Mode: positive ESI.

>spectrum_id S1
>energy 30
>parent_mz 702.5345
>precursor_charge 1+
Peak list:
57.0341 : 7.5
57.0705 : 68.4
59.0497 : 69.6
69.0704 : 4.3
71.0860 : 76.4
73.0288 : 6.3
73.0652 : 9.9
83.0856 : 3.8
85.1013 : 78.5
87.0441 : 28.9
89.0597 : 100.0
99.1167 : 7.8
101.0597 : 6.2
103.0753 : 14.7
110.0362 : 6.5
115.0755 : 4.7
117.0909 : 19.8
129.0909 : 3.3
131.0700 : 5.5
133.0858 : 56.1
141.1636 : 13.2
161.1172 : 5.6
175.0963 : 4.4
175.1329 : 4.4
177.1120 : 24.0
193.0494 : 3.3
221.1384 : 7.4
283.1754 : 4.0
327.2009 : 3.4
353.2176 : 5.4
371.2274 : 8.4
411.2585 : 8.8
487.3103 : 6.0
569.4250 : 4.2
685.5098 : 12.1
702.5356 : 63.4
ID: Ion C35H76NO12+, likely [M+NH4]+ of C35H72O12; structure open. Likely class: Organooxygen compounds. RT = 862 s.
Ranked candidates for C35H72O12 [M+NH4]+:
- CCCCCCCCCCOCC(C)OCC(C)OCC(C)OCCOCCOCCOCCOCCOCCOCCOCCO (in silico) 15%
- CCCCCCCCCCCCCOCCOCCOCCOCCOCCOCCOCCOCCOCCOCCOCCO 4%
- not listed 81%
Fragment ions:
- 57.0341 C3H5O+
- 57.0705 C4H9+
- 59.0497 C3H7O+
- 69.0704 C5H9+
- 71.0860 C5H11+
- 73.0288 C3H5O2+
- 73.0652 C4H9O+
- 85.1013 C6H13+
- 87.0441 C4H7O2+
- 89.0597 C4H9O2+
- 99.1167 C7H15+
- 101.0597 C5H9O2+
- 103.0753 C5H11O2+
- 115.0755 C6H11O2+
- 117.0909 C6H13O2+
- 131.0700 C6H11O3+
- 133.0858 C6H13O3+
- 141.1636 C10H21+
- 161.1172 C8H17O3+
- 175.0963 C8H15O4+
- 175.1329 C9H19O3+
- 177.1120 C8H17O4+
- 221.1384 C10H21O5+
- 353.2176 C16H33O8+
- 371.2274 C16H35O9+
- 487.3103 C22H47O11+
- 569.4250 C29H61O10+
- 685.5098 C35H73O12+ (loss of NH3)
- 702.5356 C35H76NO12+ (precursor)

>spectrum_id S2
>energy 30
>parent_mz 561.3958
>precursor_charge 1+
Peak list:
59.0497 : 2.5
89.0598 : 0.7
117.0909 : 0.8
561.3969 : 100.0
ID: Tentatively CCCCCCCCCCOCC(C)OCC(C)OCCOCCOCCOCCOCCOCCO or a related isomer (C28H58O9, [M+Na]+). Likely class: Organooxygen compounds. This ion alone may not settle the call. RT = 861 s.
Fragment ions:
- 59.0497 C3H7O+
- 89.0598 C4H9O2+
- 117.0909 C6H13O2+
- 561.3969 C28H58NaO9+ (precursor)

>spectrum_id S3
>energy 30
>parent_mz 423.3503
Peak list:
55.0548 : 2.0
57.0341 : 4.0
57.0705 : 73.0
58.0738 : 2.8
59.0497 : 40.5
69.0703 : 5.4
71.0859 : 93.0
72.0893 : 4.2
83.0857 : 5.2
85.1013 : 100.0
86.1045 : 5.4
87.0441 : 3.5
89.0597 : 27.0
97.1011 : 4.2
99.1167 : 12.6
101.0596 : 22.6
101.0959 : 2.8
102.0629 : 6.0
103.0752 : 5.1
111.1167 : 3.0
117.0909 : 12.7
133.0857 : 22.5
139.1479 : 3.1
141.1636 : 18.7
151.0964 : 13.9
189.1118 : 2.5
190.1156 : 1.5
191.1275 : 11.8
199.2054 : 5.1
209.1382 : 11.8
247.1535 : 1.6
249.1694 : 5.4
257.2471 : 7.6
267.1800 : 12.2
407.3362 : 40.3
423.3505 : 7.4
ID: By mass alone: 151.0964 C6H15O4+, 141.1636 C10H21+, 133.0857 C6H13O3+, 117.0909 C6H13O2+, 103.0752 C5H11O2+, 101.0596 C5H9O2+, 99.1167 C7H15+, 89.0597 C4H9O2+, 85.1013 C6H13+, 83.0857 C6H11+, 71.0859 C5H11+, 69.0703 C5H9+, 59.0497 C3H7O+, 57.0705 C4H9+. Often a marker: 133.0857 (polyethylene glycol unit), 89.0597 (polyethylene glycol unit); isomers are possible. No confident formula. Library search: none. RT = 863 s

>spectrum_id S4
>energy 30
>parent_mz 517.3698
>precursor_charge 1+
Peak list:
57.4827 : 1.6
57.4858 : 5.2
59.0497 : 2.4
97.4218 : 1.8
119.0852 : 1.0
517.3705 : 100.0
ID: The ion is C26H54NaO8+. This ion alone may not settle the call. RT = 863 s

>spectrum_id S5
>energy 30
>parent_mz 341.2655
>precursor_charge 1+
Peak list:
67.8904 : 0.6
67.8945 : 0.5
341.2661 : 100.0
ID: The ion is C18H38NaO4+. This ion alone may not settle the call. RT = 862 s

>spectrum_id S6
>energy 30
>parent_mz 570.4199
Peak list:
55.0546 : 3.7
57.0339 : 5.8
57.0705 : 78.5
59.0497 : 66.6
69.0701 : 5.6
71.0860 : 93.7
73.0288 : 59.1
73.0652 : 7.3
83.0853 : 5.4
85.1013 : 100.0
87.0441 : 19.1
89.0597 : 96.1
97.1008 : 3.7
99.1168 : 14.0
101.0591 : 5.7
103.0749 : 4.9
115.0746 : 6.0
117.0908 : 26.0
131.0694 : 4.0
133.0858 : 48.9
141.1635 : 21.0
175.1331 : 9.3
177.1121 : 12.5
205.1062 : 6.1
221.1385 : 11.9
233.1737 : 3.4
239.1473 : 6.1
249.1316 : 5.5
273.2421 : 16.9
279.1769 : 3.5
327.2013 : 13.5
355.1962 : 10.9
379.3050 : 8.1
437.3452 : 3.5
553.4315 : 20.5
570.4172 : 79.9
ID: Ion C28H60NO10+, likely [M+NH4]+ of C28H56O10; structure open. Likely class: Carboxylic acids and derivatives. RT = 862 s.
Fragment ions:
- 57.0339 C3H5O+
- 57.0705 C4H9+
- 59.0497 C3H7O+
- 69.0701 C5H9+
- 71.0860 C5H11+
- 73.0288 C3H5O2+
- 73.0652 C4H9O+
- 83.0853 C6H11+
- 85.1013 C6H13+
- 87.0441 C4H7O2+
- 89.0597 C4H9O2+
- 99.1168 C7H15+
- 101.0591 C5H9O2+
- 103.0749 C5H11O2+
- 115.0746 C6H11O2+
- 117.0908 C6H13O2+
- 133.0858 C6H13O3+
- 141.1635 C10H21+
- 175.1331 C9H19O3+
- 177.1121 C8H17O4+
- 205.1062 C9H17O5+
- 221.1385 C10H21O5+
- 273.2421 C16H33O3+
- 327.2013 C14H31O8+
- 355.1962 C15H31O9+
- 379.3050 C20H43O6+
- 570.4172 C28H60NO10+ (precursor)

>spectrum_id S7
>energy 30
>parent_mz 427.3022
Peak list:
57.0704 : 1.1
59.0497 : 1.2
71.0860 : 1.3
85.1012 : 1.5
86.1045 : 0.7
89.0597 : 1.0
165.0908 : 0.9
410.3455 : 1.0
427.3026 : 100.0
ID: Tentative composition C22H44NaO6+. RT = 863 s.
Fragment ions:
- 57.0704 C4H9+
- 59.0497 C3H7O+
- 71.0860 C5H11+
- 85.1012 C6H13+
- 165.0908 C10H13O2+
- 427.3026 C22H44NaO6+ (precursor)

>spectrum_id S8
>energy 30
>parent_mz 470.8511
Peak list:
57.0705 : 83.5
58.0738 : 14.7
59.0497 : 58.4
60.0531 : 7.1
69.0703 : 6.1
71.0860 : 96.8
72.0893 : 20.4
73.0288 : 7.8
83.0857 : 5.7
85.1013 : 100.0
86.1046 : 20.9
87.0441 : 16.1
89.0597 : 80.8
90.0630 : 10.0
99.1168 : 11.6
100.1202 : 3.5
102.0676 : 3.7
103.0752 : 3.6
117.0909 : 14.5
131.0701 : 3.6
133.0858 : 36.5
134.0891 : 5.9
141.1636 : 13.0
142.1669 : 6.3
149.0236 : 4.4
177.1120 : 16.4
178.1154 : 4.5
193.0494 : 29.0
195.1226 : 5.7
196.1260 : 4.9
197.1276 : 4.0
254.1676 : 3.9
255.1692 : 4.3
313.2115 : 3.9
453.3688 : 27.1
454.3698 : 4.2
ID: By mass alone: 141.1636 C10H21+, 133.0858 C6H13O3+, 117.0909 C6H13O2+, 99.1168 C7H15+, 89.0597 C4H9O2+, 87.0441 C4H7O2+, 85.1013 C6H13+, 83.0857 C6H11+, 73.0288 C3H5O2+, 71.0860 C5H11+, 69.0703 C5H9+, 59.0497 C3H7O+, 57.0705 C4H9+. Often a marker: 133.0858 (polyethylene glycol unit), 89.0597 (polyethylene glycol unit); isomers are possible. No confident formula. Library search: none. The spectrum may be mixed. RT = 862 s

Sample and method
Instrument: Thermo Scientific Q Exactive Plus
